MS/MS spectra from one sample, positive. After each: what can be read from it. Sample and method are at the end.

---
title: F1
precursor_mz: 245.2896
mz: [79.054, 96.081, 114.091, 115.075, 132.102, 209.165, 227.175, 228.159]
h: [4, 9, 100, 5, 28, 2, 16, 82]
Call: No formula scored well. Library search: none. Observed at 2.3 min.

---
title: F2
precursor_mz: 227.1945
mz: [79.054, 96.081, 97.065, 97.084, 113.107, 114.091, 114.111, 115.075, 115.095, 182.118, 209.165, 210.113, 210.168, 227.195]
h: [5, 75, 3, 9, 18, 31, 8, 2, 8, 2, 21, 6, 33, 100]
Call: Neutral losses: NH3 to 210.168. Composition C12H24N3O+; not identified further. The selected precursor is its M+1 isotope peak. Confidence 0.98. Observed at 2.3 min.

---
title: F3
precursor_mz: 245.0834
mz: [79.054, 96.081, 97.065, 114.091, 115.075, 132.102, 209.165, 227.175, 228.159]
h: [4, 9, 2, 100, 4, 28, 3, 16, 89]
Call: No formula scored well. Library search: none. Observed at 2.3 min.

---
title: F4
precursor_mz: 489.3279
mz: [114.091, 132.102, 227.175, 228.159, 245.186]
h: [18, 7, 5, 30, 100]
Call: Small ions: 132.102 C6H14NO2+, 114.091 C6H12NO+. Ranked ion formulas (unconfirmed): C23H45N4O7+ (100% of fragment height). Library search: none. Observed at 2.4 min.

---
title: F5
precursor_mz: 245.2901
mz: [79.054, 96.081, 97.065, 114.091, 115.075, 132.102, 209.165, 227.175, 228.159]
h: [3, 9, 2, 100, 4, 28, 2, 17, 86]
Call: No formula scored well. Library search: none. Observed at 2.4 min.

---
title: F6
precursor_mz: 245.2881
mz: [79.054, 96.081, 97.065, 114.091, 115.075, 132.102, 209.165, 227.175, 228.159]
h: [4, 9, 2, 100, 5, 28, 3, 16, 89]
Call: No formula scored well. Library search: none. Observed at 2.4 min.

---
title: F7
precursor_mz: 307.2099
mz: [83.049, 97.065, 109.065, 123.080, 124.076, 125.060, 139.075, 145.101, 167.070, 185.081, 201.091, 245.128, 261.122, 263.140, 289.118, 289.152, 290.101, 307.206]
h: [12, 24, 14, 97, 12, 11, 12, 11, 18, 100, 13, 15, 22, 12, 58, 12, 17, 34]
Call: Small ions: 145.101 C11H13+, 124.076 C7H10NO+, 109.065 C7H9O+, 97.065 C6H9O+, 83.049 C5H7O+. No formula scored well. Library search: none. Observed at 2.4 min.

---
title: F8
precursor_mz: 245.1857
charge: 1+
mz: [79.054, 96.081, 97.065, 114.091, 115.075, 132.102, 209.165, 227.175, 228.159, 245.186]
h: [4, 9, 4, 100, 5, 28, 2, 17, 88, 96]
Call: Neutral losses: NH3 to 228.159, H2O to 227.175. [M+H]+ of C12H24N2O3, probably N-(6-aminohexanoyl)-6-aminohexanoic acid, NCCCCCC(=O)NCCCCCC(=O)O. Class: Fatty Acyls. Confidence 0.74. Observed at 2.6 min.
Chance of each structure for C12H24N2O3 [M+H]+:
0.74 N-(6-aminohexanoyl)-6-aminohexanoic acid, NCCCCCC(=O)NCCCCCC(=O)O
0.26 not listed

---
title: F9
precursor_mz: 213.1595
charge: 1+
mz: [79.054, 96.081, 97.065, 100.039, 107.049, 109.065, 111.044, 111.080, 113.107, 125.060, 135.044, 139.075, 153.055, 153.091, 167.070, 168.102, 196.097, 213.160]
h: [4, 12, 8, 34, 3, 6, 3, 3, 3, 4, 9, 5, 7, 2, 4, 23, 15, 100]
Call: Neutral losses: C2H7N to 168.102. Best ion formula, uncertain: C11H21N2O2+. Confidence 0.64. Observed at 2.6 min.

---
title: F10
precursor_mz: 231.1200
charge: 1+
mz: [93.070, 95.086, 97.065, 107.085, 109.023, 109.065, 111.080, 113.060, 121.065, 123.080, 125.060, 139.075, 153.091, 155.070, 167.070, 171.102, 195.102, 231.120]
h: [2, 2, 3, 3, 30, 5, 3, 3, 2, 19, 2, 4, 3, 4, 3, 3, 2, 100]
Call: Composition C9H20NaO5+; not identified further. Another ion of the same compound would help confirm this. Confidence 0.97. Observed at 2.8 min.

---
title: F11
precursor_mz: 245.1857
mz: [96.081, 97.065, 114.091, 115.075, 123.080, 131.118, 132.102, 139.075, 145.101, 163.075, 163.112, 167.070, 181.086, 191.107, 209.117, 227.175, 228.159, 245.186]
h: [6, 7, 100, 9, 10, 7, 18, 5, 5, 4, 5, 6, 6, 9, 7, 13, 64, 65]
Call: Neutral losses: NH3 to 228.159, H2O to 227.175. [M+H]+ of C12H24N2O3, probably N-(6-aminohexanoyl)-6-aminohexanoic acid, NCCCCCC(=O)NCCCCCC(=O)O. Confidence 0.71. Observed at 2.9 min.
Chance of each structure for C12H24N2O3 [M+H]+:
0.71 N-(6-aminohexanoyl)-6-aminohexanoic acid, NCCCCCC(=O)NCCCCCC(=O)O
0.29 not listed

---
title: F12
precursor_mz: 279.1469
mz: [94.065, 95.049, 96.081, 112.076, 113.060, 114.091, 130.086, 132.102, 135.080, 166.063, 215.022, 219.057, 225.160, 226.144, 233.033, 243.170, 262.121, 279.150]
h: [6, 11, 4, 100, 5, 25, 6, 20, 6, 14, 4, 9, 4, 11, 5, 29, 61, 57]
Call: Neutral losses: NH3 to 262.121, HCl to 243.170. Small ions: 132.102 C6H14NO2+, 114.091 C6H12NO+, 112.076 C6H10NO+, 95.049 C6H7O+, 94.065 C6H8N+. Ranked ion formulas (unconfirmed): C12H24ClN2O3+ (85% of fragment height). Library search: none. Observed at 2.9 min.

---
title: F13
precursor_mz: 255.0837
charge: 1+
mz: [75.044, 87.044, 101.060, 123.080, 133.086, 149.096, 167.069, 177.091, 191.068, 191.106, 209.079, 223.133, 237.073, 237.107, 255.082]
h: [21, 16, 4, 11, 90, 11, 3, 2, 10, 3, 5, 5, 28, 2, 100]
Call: Neutral losses: H2O to 237.073, CH2O2 + H2O to 191.068. Small ions: 133.086 C6H13O3+, 87.044 C4H7O2+, 75.044 C3H7O2+. Possible markers: 133.086 (polyethylene glycol unit). Ranked ion formulas (unconfirmed): C10H16NaO6+ (76% of fragment height); C10H14F3O4+ (76% of fragment height). Top candidate: [M+Na]+ of C10H16O6. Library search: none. Observed at 2.9 min.

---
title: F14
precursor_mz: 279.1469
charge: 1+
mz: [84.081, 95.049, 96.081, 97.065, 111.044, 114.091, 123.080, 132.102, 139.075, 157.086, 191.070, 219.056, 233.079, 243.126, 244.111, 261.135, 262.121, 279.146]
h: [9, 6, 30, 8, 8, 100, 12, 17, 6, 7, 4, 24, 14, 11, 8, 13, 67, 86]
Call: Neutral losses: NH3 to 262.121, H2O to 261.135, 2 H2O to 243.126. Best ion formula, uncertain: C12H24ClN2O3+. Confidence 0.56. Observed at 3.2 min.

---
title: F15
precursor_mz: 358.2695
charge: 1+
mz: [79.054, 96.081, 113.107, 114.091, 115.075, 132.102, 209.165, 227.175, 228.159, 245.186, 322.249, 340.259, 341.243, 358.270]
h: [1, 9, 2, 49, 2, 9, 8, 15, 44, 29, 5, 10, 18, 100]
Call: Neutral losses: NH3 to 341.243, H2O to 340.259. [M+H]+ of C18H35N3O4, probably 6-[6-(6-aminohexanoylamino)hexanoylamino]hexanoic acid, NCCCCCC(=O)NCCCCCC(=O)NCCCCCC(=O)O. Confidence 0.71. Observed at 3.3 min.
Chance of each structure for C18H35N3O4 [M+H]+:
0.71 6-[6-(6-aminohexanoylamino)hexanoylamino]hexanoic acid, NCCCCCC(=O)NCCCCCC(=O)NCCCCCC(=O)O
0.29 not listed

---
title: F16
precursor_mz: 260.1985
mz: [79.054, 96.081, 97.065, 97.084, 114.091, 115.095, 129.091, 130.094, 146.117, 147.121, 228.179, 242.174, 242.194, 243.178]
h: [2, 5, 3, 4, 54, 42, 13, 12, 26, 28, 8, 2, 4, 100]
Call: Small ions: 146.117 C7H16NO2+, 129.091 C7H13O2+, 114.091 C6H12NO+, 96.081 C6H10N+. No formula scored well. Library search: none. Observed at 3.4 min.

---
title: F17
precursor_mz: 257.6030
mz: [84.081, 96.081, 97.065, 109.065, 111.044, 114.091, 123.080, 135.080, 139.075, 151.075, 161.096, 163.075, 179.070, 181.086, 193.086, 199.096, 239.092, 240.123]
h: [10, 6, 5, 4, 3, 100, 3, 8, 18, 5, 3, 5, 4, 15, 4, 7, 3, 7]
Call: No formula scored well. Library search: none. Observed at 3.4 min.

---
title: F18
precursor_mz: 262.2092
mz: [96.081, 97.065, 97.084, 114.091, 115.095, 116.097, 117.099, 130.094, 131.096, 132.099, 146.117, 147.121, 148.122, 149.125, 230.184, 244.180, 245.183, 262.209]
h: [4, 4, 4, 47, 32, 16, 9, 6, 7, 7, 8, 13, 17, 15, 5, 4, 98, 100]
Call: Neutral losses: NH3 to 245.183. No formula scored well. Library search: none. Observed at 3.4 min.

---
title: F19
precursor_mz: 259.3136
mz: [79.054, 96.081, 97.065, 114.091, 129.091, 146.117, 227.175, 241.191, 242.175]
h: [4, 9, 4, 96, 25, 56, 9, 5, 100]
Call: No formula scored well. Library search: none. Observed at 3.4 min.

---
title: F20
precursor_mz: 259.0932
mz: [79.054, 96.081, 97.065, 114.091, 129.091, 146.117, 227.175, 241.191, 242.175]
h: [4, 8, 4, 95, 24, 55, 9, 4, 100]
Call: Small ions: 129.091 C7H13O2+, 114.091 C6H12NO+, 96.081 C6H10N+. No formula scored well. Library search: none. Observed at 3.4 min.

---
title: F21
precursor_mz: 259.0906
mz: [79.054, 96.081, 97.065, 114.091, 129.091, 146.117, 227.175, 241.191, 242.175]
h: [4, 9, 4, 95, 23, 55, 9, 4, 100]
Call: Small ions: 129.091 C7H13O2+, 114.091 C6H12NO+, 96.081 C6H10N+. No formula scored well. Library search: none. Observed at 3.4 min.

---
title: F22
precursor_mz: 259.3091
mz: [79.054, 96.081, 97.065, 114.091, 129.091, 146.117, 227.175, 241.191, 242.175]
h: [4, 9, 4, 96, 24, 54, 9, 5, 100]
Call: No formula scored well. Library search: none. Observed at 3.4 min.

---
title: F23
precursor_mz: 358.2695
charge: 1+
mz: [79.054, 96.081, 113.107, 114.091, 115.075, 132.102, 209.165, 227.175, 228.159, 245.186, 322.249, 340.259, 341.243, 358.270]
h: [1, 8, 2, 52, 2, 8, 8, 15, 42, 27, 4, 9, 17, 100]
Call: Neutral losses: NH3 to 341.243, H2O to 340.259. [M+H]+ of C18H35N3O4, probably 6-[6-(6-aminohexanoylamino)hexanoylamino]hexanoic acid, NCCCCCC(=O)NCCCCCC(=O)NCCCCCC(=O)O. Confidence 0.71. Observed at 3.4 min.
Chance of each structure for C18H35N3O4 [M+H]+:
0.71 6-[6-(6-aminohexanoylamino)hexanoylamino]hexanoic acid, NCCCCCC(=O)NCCCCCC(=O)NCCCCCC(=O)O
0.29 not listed

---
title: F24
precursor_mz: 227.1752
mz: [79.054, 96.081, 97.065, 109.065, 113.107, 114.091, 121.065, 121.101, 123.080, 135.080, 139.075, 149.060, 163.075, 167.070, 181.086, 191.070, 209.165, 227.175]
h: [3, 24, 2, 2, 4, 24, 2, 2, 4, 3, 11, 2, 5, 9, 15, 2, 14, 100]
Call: Neutral losses: H2O to 209.165. Best ion formula, uncertain: C12H23N2O2+. May be an in-source fragment. Confidence 0.82. Observed at 3.4 min.

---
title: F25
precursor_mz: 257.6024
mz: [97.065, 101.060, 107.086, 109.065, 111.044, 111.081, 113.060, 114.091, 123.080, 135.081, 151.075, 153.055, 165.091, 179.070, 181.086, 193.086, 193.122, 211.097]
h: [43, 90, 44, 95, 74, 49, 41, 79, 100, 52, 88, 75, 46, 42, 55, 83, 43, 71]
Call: No formula scored well. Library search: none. Observed at 3.5 min.

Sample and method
Source given for the study: environmental samples
Instrument: Q Exactive
Sample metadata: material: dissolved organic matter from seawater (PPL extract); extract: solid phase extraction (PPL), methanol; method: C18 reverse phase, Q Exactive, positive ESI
Project: Lab ETNP 2017 and 2018
Tags: DOM, marine metabolomes
MassIVE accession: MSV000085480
